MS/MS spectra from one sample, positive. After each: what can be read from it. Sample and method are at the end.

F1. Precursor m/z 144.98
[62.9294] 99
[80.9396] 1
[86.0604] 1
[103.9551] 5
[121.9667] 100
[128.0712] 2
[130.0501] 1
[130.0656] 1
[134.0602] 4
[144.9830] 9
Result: Likely inorganic or metal-containing ion. (p = 0.80). Eluted at 7.9 min.

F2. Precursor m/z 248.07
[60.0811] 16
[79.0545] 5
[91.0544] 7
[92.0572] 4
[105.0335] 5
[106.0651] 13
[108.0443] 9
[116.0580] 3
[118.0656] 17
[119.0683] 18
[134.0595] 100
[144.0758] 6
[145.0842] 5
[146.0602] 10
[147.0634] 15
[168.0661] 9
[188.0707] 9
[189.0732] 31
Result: By mass alone: 108.0443 C6H6NO+, 106.0651 C7H8N+, 91.0544 C7H7+, 60.0811 C3H10N+. Eluted at 8.0 min.

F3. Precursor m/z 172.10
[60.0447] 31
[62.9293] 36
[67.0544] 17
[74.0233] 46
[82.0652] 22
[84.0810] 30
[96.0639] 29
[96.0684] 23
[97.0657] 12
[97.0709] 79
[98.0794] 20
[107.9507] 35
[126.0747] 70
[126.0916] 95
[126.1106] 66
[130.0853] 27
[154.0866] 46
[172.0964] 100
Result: No confident match or formula. Eluted at 8.0 min.

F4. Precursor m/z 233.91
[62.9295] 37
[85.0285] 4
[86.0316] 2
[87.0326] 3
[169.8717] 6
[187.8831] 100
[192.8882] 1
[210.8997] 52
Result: Likely inorganic or metal-containing ion. (p = 0.80). Eluted at 8.0 min.

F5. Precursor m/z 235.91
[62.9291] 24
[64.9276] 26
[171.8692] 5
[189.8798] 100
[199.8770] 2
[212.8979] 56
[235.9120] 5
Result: Likely inorganic or metal-containing ion. (p = 0.80). Eluted at 8.0 min.

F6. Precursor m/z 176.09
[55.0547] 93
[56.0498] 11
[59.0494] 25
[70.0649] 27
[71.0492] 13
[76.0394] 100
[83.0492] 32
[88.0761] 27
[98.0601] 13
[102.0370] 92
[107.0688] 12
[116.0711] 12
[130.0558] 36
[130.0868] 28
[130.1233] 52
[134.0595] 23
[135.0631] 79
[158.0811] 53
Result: By mass alone: 158.0811 C7H12NO3+, 98.0601 C5H8NO+, 83.0492 C5H7O+, 76.0394 C2H6NO2+, 71.0492 C4H7O+, 70.0649 C4H8N+, 59.0494 C3H7O+. Possible markers: 70.0649 (proline immonium). Eluted at 8.0 min.

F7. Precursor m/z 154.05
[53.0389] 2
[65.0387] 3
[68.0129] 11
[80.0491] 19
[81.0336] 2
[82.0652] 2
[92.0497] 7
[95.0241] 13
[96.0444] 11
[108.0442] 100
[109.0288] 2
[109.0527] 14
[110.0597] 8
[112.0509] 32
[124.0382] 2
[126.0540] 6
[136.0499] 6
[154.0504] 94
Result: By mass alone: 112.0509 C4H6N3O+, 110.0597 C6H8NO+, 108.0442 C6H6NO+, 96.0444 C5H6NO+, 95.0241 C4H3N2O+, 92.0497 C6H6N+, 80.0491 C5H6N+, 68.0129 C3H2NO+. Eluted at 8.0 min.

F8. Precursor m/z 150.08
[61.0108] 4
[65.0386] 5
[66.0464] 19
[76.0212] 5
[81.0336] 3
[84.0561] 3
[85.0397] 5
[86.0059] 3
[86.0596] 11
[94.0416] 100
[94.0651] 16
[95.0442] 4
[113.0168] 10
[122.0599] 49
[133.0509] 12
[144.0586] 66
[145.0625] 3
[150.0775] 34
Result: By mass alone: 122.0599 C7H8NO+, 94.0651 C6H8N+, 85.0397 C3H5N2O+. Eluted at 8.0 min.

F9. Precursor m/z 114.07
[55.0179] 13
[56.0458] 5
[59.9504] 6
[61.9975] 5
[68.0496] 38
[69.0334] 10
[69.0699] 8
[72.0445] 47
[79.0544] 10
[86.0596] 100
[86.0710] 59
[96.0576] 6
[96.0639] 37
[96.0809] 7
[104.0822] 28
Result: No annotation. Eluted at 8.0 min.

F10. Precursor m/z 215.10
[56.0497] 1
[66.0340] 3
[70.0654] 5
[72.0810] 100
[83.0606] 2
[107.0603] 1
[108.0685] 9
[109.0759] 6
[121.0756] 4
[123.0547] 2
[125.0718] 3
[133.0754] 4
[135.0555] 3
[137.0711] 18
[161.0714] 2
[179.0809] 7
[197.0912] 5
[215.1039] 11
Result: By mass alone: 72.0810 C4H10N+, 70.0654 C4H8N+. Eluted at 8.0 min.

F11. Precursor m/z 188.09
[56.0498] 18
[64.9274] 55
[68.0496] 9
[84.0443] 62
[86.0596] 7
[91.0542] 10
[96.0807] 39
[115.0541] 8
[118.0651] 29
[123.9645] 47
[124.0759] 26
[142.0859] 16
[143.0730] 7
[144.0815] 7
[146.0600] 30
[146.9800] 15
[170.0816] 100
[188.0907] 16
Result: By mass alone: 142.0859 C7H12NO2+, 124.0759 C7H10NO+, 96.0807 C6H10N+, 84.0443 C4H6NO+, 68.0496 C4H6N+. Possible markers: 84.0443 (glutamate or glutamine fragment). Eluted at 8.0 min.

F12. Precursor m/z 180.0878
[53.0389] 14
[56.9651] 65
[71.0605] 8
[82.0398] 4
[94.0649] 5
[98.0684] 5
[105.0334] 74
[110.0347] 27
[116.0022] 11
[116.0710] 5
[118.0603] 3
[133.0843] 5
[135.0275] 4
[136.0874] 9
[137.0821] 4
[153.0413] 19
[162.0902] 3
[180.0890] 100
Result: By mass alone: 137.0821 C6H9N4+, 116.0710 C5H10NO2+, 110.0347 C4H4N3O+, 71.0605 C3H7N2+. Eluted at 8.0 min.

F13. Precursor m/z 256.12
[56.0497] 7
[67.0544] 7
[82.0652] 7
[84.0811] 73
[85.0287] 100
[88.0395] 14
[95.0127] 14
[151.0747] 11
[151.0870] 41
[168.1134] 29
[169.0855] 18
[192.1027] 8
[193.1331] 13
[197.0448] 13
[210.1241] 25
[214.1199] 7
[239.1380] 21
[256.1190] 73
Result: By mass alone: 168.1134 C8H14N3O+, 151.0870 C8H11N2O+, 88.0395 C3H6NO2+, 85.0287 C4H5O2+, 84.0811 C5H10N+, 82.0652 C5H8N+, 67.0544 C5H7+, 56.0497 C3H6N+. Possible markers: 84.0811 (lysine or pipecolate immonium). Eluted at 8.0 min.

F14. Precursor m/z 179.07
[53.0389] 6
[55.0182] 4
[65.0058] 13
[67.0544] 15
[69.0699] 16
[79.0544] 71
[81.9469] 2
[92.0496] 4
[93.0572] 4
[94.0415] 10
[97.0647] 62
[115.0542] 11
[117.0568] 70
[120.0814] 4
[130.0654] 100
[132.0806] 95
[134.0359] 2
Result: By mass alone: 130.0654 C9H8N+, 115.0542 C9H7+, 97.0647 C6H9O+, 79.0544 C6H7+, 69.0699 C5H9+, 67.0544 C5H7+, 53.0389 C4H5+. Possible markers: 130.0654 (indole methylene). Eluted at 8.1 min.

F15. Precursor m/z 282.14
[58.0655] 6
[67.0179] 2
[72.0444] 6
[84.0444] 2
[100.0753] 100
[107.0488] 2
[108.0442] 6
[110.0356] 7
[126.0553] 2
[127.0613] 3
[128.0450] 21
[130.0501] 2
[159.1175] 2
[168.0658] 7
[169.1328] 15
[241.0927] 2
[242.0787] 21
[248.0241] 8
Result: By mass alone: 72.0444 C3H6NO+, 58.0655 C3H8N+. Eluted at 8.1 min.

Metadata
Species: Homo sapiens
MS platform: Q Exactive
Smoking: ExSmoker
Extract: chloroform/methanol/water (1:3:1)
Method: pHILIC, Q Exactive, positive mode MS/MS
Clinical group: resistant hypertension patients
Material: urine
Data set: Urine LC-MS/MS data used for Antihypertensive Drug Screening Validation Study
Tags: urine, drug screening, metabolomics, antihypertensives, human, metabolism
